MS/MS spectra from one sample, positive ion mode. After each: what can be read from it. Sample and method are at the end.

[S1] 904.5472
70.0654 7
72.0811 8
79.0547 6 C6H7+
81.0336 9 C5H5O+
86.0963 17
87.0440 19 C4H7O2+
89.0597 76 C4H9O2+
91.0540 8 C7H7+
93.0701 23 C7H9+
95.0490 9 C6H7O+
119.0489 5 C8H7O+
120.0809 27
121.0647 100 C8H9O+
131.0701 7 C6H11O3+
133.0859 43 C6H13O3+
136.0756 22
147.0802 9 C10H11O+
155.0701 7 C8H11O3+
165.0909 33 C10H13O2+
177.1120 17 C8H17O4+
368.2325 5
591.8524 5
ID: Tentative composition C42H82NO19+. (p = 0.86). tR 270 s.

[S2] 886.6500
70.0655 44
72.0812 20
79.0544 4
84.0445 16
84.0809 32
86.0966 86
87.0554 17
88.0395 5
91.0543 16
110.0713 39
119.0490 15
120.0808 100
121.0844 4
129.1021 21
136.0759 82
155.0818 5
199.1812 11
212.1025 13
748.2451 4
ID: Small ions: 155.0818 C7H11N2O2+, 136.0759 C8H10NO+, 129.1021 C6H13N2O+, 120.0808 C8H10N+, 110.0713 C5H8N3+, 91.0543 C7H7+, 87.0554 C3H7N2O+, 86.0966 C5H12N+, 84.0809 C5H10N+, 84.0445 C4H6NO+, 72.0812 C4H10N+, 70.0655 C4H8N+. tR 261 s.

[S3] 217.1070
59.0496 100 C3H7O+
81.0338 24 C5H5O+
85.8824 6
85.9074 6
99.0443 7 C5H7O2+
109.0288 7 C6H5O2+
113.0596 12 C6H9O2+
128.9508 11
129.1461 7
141.0546 28 C7H9O3+ (loss of C3H8O2)
146.9614 9
166.9870 8
176.9715 62
194.9826 38
199.9964 7
217.1055 43 C10H17O5+ (precursor)
ID: Tentative composition C10H17O5+. (p = 0.64). tR 269 s.
Candidates for C10H16O5 [M+H]+, with the chance of each: COC1OC2(CC2O)C2OC(C)(C)OC12 0.25 | COC1C(C2CO2)OC2OC(C)(C)OC21 0.06 | other 0.69

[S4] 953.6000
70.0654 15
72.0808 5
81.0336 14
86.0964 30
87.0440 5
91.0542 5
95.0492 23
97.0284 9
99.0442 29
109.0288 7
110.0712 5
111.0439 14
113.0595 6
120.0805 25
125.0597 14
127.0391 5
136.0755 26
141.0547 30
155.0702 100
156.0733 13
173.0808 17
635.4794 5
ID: Small ions: 155.0702 C8H11O3+, 141.0547 C7H9O3+, 125.0597 C7H9O2+, 120.0805 C8H10N+, 111.0439 C6H7O2+, 110.0712 C5H8N3+, 109.0288 C6H5O2+, 99.0442 C5H7O2+, 97.0284 C5H5O2+, 95.0492 C6H7O+, 86.0964 C5H12N+, 81.0336 C5H5O+, 72.0808 C4H10N+, 70.0654 C4H8N+. tR 285 s.

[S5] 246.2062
57.0703 9 C4H9+
58.0655 15 C3H8N+
69.0702 9 C5H9+
76.0758 7 C3H10NO+
87.0805 9 C5H11O+
88.0756 9 C4H10NO+
97.0647 31 C6H9O+
101.0230 9 C4H5O3+
102.0548 18 C4H8NO2+
105.9582 8
115.0752 100 C6H11O2+
124.0869 75
125.0967 8 C8H13O+
137.1503 8
176.9727 13
228.2318 31
240.9109 9
246.2052 9 C13H28NO3+ (precursor)
ID: Tentatively CCCCCCCCCNC(C(=O)O)C(C)O or a related isomer (C13H27NO3, [M+H]+). (p = 0.57). tR 267 s.
Candidates for C13H27NO3 [M+H]+, with the chance of each: CCCCCCCCCNC(C(=O)O)C(C)O 0.33 | CCCCCCCC(C)NC(C(=O)O)C(C)O 0.16 | other 0.51

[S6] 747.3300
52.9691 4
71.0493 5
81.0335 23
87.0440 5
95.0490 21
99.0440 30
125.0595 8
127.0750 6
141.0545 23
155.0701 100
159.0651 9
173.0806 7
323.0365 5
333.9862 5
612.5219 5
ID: Small ions: 155.0701 C8H11O3+, 141.0545 C7H9O3+, 125.0595 C7H9O2+, 99.0440 C5H7O2+, 95.0490 C6H7O+, 87.0440 C4H7O2+, 81.0335 C5H5O+, 71.0493 C4H7O+. tR 269 s.

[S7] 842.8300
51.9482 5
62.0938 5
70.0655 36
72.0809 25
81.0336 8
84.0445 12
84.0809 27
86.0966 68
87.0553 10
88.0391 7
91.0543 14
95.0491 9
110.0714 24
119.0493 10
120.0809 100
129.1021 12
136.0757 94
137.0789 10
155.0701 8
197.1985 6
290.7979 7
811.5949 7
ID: Small ions: 136.0757 C8H10NO+, 129.1021 C6H13N2O+, 120.0809 C8H10N+, 110.0714 C5H8N3+, 95.0491 C6H7O+, 91.0543 C7H7+, 88.0391 C3H6NO2+, 87.0553 C3H7N2O+, 86.0966 C5H12N+, 84.0809 C5H10N+, 84.0445 C4H6NO+, 81.0336 C5H5O+, 72.0809 C4H10N+, 70.0655 C4H8N+. tR 277 s.

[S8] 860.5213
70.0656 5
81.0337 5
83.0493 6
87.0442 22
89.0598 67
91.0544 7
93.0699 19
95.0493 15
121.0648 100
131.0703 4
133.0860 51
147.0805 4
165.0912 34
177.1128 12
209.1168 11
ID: Small ions: 133.0860 C6H13O3+, 121.0648 C8H9O+, 95.0493 C6H7O+, 93.0699 C7H9+, 91.0544 C7H7+, 89.0598 C4H9O2+, 87.0442 C4H7O2+, 83.0493 C5H7O+, 81.0337 C5H5O+. tR 268 s.

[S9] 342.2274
67.0546 19 C5H7+
76.0395 48 C2H6NO2+
81.0701 18 C6H9+
83.0857 22 C6H11+
93.0698 21 C7H9+
95.0855 77 C7H11+
97.1012 46 C7H13+
107.0854 22 C8H11+
109.1011 21 C8H13+
123.0802 31 C8H11O+
125.0962 71 C8H13O+
163.0755 23 C10H11O2+
171.1013 17 C9H15O3+
175.1484 28 C13H19+
182.1176 46 C10H16NO2+
189.1123 100 C9H17O4+
193.1591 43 C13H21O+
200.1279 32 C10H18NO3+
228.1234 32 C11H18NO4+
249.1850 50 C16H25O2+ (loss of C2H7NO3)
267.1953 22 C16H27O3+ (loss of C2H5NO2)
268.1916 30 C15H26NO3+ (loss of C3H6O2)
ID: Tentatively the lipid FA 16:2;O2 amide of glycine (C18H31NO5, [M+H]+). (p = 0.54). tR 279 s.

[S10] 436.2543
55.0548 11 C4H7+
101.0598 24 C5H9O2+ (piece *CCCCC(=O)O)
111.0442 39 C6H7O2+
129.0546 60 C6H9O3+
147.0652 53 C6H11O4+ (piece *OC(=O)CCCCC(=O)O)
183.1017 21 C10H15O3+
201.1122 100 C10H17O4+
202.1147 4
329.1587 5
401.2180 4 C20H33O8+ (loss of H2O + NH3)
ID: [M+NH4]+ of C20H34O9, probably (AA-BD)2 linear, O=C(O)CCCCC(=O)OCCCCOC(=O)CCCCC(=O)OCCCCO. Class: Hydroxy acids and derivatives. (p = 0.81). tR 260 s.
Candidates for C20H34O9 [M+NH4]+, with the chance of each: (AA-BD)2 linear, O=C(O)CCCCC(=O)OCCCCOC(=O)CCCCC(=O)OCCCCO 0.81 | other 0.19

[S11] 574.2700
75.0442 5 C3H7O2+
81.0335 22 C5H5O+
85.0284 7 C4H5O2+
89.0598 6 C4H9O2+
95.0490 13 C6H7O+
99.0441 31 C5H7O2+
109.0283 12 C6H5O2+
111.0444 7 C6H7O2+
125.0592 7 C7H9O2+
127.0397 7 C6H7O3+
141.0544 31 C7H9O3+
155.0703 100 C8H11O3+
156.0739 8
159.0659 10 C7H11O4+
164.1743 6
173.0802 11 C8H13O4+
275.9203 6
421.2095 6
ID: Ion C23H44NO15+, likely [M+NH4]+ of C23H40O15; structure open. (p = 0.81). tR 292 s.

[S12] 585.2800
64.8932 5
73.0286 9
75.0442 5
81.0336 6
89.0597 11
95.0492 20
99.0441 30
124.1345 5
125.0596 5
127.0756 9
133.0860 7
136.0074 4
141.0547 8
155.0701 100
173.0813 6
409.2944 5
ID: Ranked ion formulas (unconfirmed): C31H41N2O9+ (84% of fragment height); C29H46O10P+ (92% of fragment height). Small ions: 155.0701 C8H11O3+, 141.0547 C7H9O3+, 133.0860 C6H13O3+, 127.0756 C7H11O2+, 125.0596 C7H9O2+, 99.0441 C5H7O2+, 95.0492 C6H7O+, 89.0597 C4H9O2+, 81.0336 C5H5O+, 75.0442 C3H7O2+, 73.0286 C3H5O2+. tR 285 s.

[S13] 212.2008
55.0548 4 C4H7+
69.0703 8 C5H9+
80.0710 4
81.0701 7 C6H9+
83.0214 4
83.0858 7 C6H11+
88.0758 22 C4H10NO+
88.9525 16
93.0696 6 C7H9+
121.1017 5
141.8304 4
150.0626 4
212.2011 100 C13H26NO+ (precursor)
ID: Ion C13H26NO+, likely [M+H]+ of C13H25NO; structure open. (p = 0.87). tR 267 s.

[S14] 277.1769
95.0857 4 C7H11+
149.1323 3 C11H17+
277.1769 100 C15H26NaO3+ (precursor)
ID: Tentative composition C15H26NaO3+. This scan alone may not settle the call. (p = 0.71). tR 281 s.

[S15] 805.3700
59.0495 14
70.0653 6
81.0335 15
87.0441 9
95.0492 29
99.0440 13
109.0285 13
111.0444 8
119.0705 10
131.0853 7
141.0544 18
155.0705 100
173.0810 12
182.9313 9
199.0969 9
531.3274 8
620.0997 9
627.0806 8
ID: Small ions: 155.0705 C8H11O3+, 131.0853 C10H11+, 119.0705 C5H11O3+, 111.0444 C6H7O2+, 109.0285 C6H5O2+, 99.0440 C5H7O2+, 95.0492 C6H7O+, 87.0441 C4H7O2+, 81.0335 C5H5O+, 70.0653 C4H8N+, 59.0495 C3H7O+. tR 290 s.

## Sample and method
Sample origin: Homo sapiens
Mass spectrometer: Q Exactive
Study design: Untargeted LC-MS/MS of saliva from adults with a range of depressive symptoms, lean to obese, to link the oral microbiome and metabolome with obesity, depressive symptoms and inflammation. Saliva was collected at five times across one day. Water blanks and standard mixes were run alongside.
Extract: 80% methanol
Material: saliva
Time: 16:00 h
Project: SEED - Saliva Dataset
